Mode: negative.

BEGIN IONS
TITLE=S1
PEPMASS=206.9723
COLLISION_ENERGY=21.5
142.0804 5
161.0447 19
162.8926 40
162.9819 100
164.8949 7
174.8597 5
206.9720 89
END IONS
Likely inorganic or metal-containing ion. Confidence 0.80. Observed at 2.7 min.

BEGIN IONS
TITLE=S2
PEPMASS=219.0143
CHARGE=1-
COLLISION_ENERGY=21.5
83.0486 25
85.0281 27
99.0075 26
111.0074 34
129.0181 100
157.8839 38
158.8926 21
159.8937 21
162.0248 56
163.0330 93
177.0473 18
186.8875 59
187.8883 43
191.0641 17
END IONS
Ion formula C7H7O8-; adduct and structure open. A better scan would help confirm this. Observed at 2.7 min.

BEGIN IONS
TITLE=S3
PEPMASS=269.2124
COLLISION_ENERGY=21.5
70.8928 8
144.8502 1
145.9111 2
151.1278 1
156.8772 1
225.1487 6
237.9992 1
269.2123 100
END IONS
Best ion formula, uncertain: C16H29O3-. Observed at 2.7 min.

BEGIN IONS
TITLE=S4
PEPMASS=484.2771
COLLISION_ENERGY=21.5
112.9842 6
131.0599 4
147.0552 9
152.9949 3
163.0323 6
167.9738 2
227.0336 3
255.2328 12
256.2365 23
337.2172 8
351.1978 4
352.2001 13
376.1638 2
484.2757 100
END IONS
Best ion formula, uncertain: C22H44O9P-. What was isolated is the M+1 isotope of that ion. Observed at 2.8 min.

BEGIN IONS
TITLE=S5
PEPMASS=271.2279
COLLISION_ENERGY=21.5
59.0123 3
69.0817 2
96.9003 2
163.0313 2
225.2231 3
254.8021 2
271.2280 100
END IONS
Ion formula C16H31O3-; adduct and structure open. Observed at 2.8 min.

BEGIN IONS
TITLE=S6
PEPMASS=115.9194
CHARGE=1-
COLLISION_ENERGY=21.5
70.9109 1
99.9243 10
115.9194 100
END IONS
Likely inorganic or metal-containing ion. A better scan would help confirm this. Confidence 0.78. Observed at 2.8 min.

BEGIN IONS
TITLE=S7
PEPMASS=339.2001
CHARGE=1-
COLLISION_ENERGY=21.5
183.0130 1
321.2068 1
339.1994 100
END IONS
Likely formula C19H32O3S ([M-H]-, ion C19H31O3S-). Class: Benzene and substituted derivatives. A better scan would help confirm this. Confidence 0.81. Observed at 2.8 min.
Structure candidates for C19H32O3S [M-H]-, most likely first: 4-tridecylbenzenesulfonic acid, CCCCCCCCCCCCCc1ccc(S(=O)(=O)O)cc1, p=8% | 4-tridecan-3-ylbenzenesulfonic acid, CCCCCCCCCCC(CC)c1ccc(S(=O)(=O)O)cc1, p=3% | none of these, p=89%
Peak formulas, by exact mass: 183.0130 C8H7O3S- (C11H24 lost) | 339.1994 precursor

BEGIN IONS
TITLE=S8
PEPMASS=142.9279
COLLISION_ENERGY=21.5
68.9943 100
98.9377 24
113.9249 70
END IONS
Likely inorganic or metal-containing ion. A better scan would help confirm this. Confidence 0.78. Observed at 2.8 min.

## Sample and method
Source: Solanum lycopersicum
MS platform: Thermo Q Exactive Plus Orbitrap
Sample metadata: material: roots; strain: Moneymaker; method: C30 reversed phase, negative mode; extract: isopropanol/chloroform/methanol lipid extraction; treatment: control (no waterlogging); chromatography: Reversed phase; Thermo Accucore C30 (150 x 2.1mm,2.6um)
Data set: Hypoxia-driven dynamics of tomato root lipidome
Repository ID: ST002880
